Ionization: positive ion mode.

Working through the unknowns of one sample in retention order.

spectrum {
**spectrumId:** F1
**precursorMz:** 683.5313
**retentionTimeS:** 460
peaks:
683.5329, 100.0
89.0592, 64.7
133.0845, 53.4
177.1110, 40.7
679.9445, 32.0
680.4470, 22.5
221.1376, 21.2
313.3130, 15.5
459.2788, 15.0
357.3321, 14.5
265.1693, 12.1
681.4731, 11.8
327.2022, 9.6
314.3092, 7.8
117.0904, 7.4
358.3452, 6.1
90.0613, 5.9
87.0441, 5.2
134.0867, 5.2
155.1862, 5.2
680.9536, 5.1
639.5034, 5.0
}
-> Fragments with one fitting formula: 117.0904 C6H13O2+, 89.0592 C4H9O2+, 87.0441 C4H7O2+. Possible markers: 89.0592 (polyethylene glycol unit).

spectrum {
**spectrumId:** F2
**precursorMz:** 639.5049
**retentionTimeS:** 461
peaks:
639.5048, 100.0 = C34H71O10+ precursor
89.0594, 77.3
133.0869, 59.6
177.1109, 39.6
357.3377, 21.0
225.2588, 17.4
415.2501, 16.9 = C18H39O10+
313.3072, 16.8 = C20H41O2+
85.1009, 12.5 = C6H13+
221.1386, 9.4
314.3130, 8.7
265.1649, 8.2
117.0920, 7.4
353.2155, 7.2 = C16H33O8+
90.0638, 7.1
269.2821, 6.8 = C18H37O+
127.1481, 6.3 = C9H19+
637.4250, 6.3
111.1188, 5.4
635.9033, 5.2
358.3310, 4.9
371.2294, 4.9
}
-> Tentative composition C34H71O10+. A better scan would help confirm this.
Chance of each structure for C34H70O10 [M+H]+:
15% CCCCCCCCCCCCCCCCOCCOCCOCCOCCOCCOCCOCCOCCOCCO
4% CC(C)(C)OCCCCCCCCCCCCCCOCCOCCOCCOCCOCCOCCOCCOCCO
81% something else

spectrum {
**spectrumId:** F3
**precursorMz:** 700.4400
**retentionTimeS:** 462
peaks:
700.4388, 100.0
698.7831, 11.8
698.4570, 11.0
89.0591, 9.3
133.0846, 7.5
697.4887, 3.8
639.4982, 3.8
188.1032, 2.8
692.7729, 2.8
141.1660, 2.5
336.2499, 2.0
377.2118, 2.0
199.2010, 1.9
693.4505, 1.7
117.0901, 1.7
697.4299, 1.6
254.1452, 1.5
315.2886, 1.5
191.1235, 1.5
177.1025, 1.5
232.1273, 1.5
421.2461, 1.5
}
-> Fragments with one fitting formula: 89.0591 C4H9O2+. Possible markers: 89.0591 (polyethylene glycol unit).

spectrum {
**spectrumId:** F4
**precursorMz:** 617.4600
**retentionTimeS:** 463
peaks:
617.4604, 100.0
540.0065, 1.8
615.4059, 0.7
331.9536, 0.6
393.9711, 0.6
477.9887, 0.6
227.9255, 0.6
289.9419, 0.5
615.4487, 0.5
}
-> Tentative composition C32H66NaO9+. Another ion of the same compound would help confirm this.

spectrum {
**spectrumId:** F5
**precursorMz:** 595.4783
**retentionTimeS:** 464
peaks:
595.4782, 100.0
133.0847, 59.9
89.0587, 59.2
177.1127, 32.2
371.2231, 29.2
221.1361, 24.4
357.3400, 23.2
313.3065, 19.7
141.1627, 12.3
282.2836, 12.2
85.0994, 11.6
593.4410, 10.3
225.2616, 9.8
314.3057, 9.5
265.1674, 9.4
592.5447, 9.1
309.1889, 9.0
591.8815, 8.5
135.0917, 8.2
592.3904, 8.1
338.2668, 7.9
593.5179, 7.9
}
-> Tentative composition C32H67O9+. A better scan would help confirm this.

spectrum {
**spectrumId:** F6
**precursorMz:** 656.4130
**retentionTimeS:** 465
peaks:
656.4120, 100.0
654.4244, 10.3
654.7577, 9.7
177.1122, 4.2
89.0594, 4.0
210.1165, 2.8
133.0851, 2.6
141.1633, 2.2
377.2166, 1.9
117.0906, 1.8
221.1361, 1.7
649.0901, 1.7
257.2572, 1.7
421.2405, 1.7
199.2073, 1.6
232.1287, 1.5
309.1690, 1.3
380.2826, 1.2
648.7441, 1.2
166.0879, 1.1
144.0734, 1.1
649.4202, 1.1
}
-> Fragments with one fitting formula: 141.1633 C10H21+, 133.0851 C6H13O3+, 117.0906 C6H13O2+, 89.0594 C4H9O2+. Possible markers: 133.0851 (polyethylene glycol unit), 89.0594 (polyethylene glycol unit).

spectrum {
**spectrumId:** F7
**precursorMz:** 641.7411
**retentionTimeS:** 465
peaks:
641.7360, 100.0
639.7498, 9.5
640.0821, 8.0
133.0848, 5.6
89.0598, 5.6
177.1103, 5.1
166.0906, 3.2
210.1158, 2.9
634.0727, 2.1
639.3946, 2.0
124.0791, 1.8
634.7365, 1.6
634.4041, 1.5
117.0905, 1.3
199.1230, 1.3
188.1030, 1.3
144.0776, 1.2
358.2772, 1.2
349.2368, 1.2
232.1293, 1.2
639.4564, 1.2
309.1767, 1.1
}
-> Fragments with one fitting formula: 117.0905 C6H13O2+, 89.0598 C4H9O2+. Possible markers: 89.0598 (polyethylene glycol unit).

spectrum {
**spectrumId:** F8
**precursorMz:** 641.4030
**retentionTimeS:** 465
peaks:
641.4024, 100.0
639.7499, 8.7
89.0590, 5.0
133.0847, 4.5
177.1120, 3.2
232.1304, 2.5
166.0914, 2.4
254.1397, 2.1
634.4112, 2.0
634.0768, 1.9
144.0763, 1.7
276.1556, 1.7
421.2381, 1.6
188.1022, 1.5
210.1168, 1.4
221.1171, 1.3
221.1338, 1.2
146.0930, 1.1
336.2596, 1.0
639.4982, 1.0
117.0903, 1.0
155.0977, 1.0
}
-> Tentative composition C36H58NaO8+. A better scan would help confirm this.

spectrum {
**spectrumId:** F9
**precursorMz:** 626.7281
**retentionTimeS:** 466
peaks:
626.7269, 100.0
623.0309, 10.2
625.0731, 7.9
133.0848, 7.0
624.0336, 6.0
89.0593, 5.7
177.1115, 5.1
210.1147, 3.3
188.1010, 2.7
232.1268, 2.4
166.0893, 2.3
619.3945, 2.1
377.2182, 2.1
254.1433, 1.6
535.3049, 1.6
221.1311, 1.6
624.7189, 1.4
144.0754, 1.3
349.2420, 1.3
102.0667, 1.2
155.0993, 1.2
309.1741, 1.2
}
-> Fragments with one fitting formula: 144.0754 C5H10N3O2+, 89.0593 C4H9O2+. Possible markers: 89.0593 (polyethylene glycol unit).

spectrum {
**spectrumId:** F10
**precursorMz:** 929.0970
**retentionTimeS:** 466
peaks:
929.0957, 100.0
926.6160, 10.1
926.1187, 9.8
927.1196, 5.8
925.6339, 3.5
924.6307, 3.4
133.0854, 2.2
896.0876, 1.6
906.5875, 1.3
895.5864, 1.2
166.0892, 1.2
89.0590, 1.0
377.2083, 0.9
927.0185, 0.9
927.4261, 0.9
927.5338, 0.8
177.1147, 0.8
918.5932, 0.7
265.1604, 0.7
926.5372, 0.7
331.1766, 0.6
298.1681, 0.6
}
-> Fragments with one fitting formula: 133.0854 C6H13O3+, 89.0590 C4H9O2+. Possible markers: 133.0854 (polyethylene glycol unit).

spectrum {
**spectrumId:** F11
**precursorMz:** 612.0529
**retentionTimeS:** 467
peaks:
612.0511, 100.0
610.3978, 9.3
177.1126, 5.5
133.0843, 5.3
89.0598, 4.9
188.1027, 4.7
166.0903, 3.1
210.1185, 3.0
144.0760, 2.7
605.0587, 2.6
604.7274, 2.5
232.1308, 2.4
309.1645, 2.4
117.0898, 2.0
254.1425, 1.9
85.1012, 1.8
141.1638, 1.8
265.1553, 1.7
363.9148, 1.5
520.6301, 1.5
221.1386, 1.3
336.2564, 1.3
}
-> Fragments with one fitting formula: 144.0760 C5H10N3O2+, 141.1638 C10H21+, 89.0598 C4H9O2+, 85.1012 C6H13+. Possible markers: 89.0598 (polyethylene glycol unit).

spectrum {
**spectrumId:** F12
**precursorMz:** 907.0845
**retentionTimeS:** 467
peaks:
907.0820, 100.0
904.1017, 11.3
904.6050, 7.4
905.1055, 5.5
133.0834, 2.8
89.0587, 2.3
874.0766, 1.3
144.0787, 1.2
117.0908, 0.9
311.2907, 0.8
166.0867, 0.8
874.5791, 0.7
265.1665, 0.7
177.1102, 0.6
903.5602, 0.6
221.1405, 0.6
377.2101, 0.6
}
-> Fragments with one fitting formula: 117.0908 C6H13O2+, 89.0587 C4H9O2+. Possible markers: 89.0587 (polyethylene glycol unit).

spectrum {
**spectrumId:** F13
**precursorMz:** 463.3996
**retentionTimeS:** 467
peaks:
463.3992, 100.0 = C26H55O6+ precursor
239.1480, 72.1 = C10H23O6+
133.0839, 65.4
89.0591, 64.3
177.1116, 20.4
313.3122, 14.3
225.2559, 12.0 = C16H33+
151.0973, 9.6
127.1491, 9.4
195.1205, 7.4
419.3746, 7.3
99.1170, 7.0 = C7H15+
155.1776, 5.4
85.1024, 5.2
97.1004, 4.5 = C7H13+
117.0918, 4.5
83.0854, 4.2 = C6H11+
283.1740, 3.9
357.3374, 3.9
425.3397, 3.6
430.3998, 3.6
152.1298, 3.1
}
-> Ion C26H55O6+, likely [M+H]+ of C26H54O6; structure open. A better scan would help confirm this.
Chance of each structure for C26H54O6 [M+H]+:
28% 2-[2-[2-[2-(2-hexadecoxyethoxy)ethoxy]ethoxy]ethoxy]ethanol, CCCCCCCCCCCCCCCCOCCOCCOCCOCCOCCO
3% CCCCCCCCCCOCCOCCOCCOCCOCCOCCCCCC
69% something else

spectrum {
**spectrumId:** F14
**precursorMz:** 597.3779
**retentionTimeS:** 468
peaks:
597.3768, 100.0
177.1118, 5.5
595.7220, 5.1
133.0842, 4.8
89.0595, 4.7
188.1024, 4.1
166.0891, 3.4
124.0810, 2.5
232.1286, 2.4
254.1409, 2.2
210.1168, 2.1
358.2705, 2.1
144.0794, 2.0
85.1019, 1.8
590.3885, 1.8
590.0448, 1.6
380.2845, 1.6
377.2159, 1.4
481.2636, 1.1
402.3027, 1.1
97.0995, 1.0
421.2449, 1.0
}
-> Fragments with one fitting formula: 144.0794 C10H10N+, 89.0595 C4H9O2+. Possible markers: 89.0595 (polyethylene glycol unit).

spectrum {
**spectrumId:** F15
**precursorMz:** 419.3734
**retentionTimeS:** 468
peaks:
419.3736, 100.0 = C24H51O5+ precursor
195.1215, 69.1 = C8H19O5+
89.0592, 60.4
133.0830, 44.5
177.1117, 20.5
85.1010, 12.1 = C6H13+
196.1235, 9.8
151.0952, 5.5 = C6H15O4+
127.1453, 5.1
107.0709, 4.7
269.2809, 4.3
99.1165, 3.5 = C7H15+
225.2571, 3.1 = C16H33+ (loss of C8H18O5)
313.3140, 3.0
359.3416, 3.0
268.2107, 2.7
416.8698, 2.7
134.0889, 2.4
417.2246, 2.4
123.1152, 2.3
161.1269, 2.2
332.3452, 2.2
}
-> Likely 2-[2-[2-(2-hexadecoxyethoxy)ethoxy]ethoxy]ethanol, CCCCCCCCCCCCCCCCOCCOCCOCCOCCO or a close isomer (C24H50O5, [M+H]+). Likely class: Organooxygen compounds.
Chance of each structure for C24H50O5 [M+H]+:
72% 2-[2-[2-(2-hexadecoxyethoxy)ethoxy]ethoxy]ethanol, CCCCCCCCCCCCCCCCOCCOCCOCCOCCO
28% something else

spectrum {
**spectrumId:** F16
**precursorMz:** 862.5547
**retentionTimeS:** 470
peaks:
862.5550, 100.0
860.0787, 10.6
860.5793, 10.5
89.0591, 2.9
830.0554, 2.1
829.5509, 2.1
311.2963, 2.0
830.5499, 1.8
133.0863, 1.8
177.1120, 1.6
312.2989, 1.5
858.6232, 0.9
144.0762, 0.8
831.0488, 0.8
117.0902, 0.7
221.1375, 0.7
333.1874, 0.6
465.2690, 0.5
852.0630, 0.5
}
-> Fragments with one fitting formula: 144.0762 C5H10N3O2+, 89.0591 C4H9O2+. Possible markers: 89.0591 (polyethylene glycol unit).

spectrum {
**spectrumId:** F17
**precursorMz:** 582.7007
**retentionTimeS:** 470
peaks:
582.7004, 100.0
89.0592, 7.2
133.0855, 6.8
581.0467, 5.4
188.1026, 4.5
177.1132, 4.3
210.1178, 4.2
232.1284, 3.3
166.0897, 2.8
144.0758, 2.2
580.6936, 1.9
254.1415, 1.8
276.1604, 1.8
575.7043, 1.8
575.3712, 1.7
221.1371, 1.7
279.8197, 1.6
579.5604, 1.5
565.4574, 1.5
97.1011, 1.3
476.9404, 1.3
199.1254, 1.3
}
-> Fragments with one fitting formula: 144.0758 C5H10N3O2+, 133.0855 C6H13O3+, 97.1011 C7H13+, 89.0592 C4H9O2+. Possible markers: 133.0855 (polyethylene glycol unit), 89.0592 (polyethylene glycol unit).

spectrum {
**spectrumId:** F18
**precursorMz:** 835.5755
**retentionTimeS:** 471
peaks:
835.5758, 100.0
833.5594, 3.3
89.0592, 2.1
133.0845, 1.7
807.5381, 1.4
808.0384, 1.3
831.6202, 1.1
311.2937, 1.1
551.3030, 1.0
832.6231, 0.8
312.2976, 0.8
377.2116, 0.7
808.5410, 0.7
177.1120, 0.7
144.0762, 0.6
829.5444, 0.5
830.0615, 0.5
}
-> Tentative composition C42H84NaO14+. Another ion of the same compound would help confirm this.

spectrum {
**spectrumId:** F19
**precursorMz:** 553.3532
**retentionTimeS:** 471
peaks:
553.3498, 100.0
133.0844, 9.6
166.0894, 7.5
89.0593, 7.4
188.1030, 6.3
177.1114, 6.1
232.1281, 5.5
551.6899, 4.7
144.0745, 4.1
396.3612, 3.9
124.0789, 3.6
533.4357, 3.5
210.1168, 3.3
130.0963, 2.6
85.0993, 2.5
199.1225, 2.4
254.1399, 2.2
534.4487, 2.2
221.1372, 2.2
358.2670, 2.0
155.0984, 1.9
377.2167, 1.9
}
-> Fragments with one fitting formula: 130.0963 C5H12N3O+, 89.0593 C4H9O2+. Possible markers: 89.0593 (polyethylene glycol unit).

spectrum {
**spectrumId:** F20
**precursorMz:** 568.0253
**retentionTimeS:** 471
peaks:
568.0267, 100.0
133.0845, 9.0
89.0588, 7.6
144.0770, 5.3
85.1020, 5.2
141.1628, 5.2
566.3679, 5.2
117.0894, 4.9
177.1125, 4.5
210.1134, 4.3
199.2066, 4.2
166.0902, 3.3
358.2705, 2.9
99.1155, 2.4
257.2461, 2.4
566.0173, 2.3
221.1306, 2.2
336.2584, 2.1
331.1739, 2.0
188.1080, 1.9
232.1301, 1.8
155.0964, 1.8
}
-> Fragments with one fitting formula: 141.1628 C10H21+, 89.0588 C4H9O2+. Possible markers: 89.0588 (polyethylene glycol unit).

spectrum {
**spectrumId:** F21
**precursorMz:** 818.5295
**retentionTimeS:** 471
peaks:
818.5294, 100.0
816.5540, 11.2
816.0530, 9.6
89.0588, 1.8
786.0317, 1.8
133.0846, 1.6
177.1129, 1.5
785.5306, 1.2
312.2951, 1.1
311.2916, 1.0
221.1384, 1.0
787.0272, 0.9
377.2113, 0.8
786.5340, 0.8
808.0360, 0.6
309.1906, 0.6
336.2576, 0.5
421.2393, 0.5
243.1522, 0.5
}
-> Tentative composition C46H77NO9P+. A better scan would help confirm this.

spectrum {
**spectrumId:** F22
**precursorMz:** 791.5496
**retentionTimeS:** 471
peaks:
791.5490, 100.0 = C40H80NaO13+ precursor
789.5306, 2.4
133.0856, 2.2 = C6H13O3+
177.1118, 1.8 = C8H17O4+
89.0598, 1.8 = C4H9O2+
221.1366, 1.5 = C10H21O5+
785.5281, 1.2
312.2973, 0.8
311.2936, 0.8 = C20H39O2+
507.2797, 0.8
786.0375, 0.7
144.0767, 0.7
763.5060, 0.6
}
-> Tentative composition C40H80NaO13+.
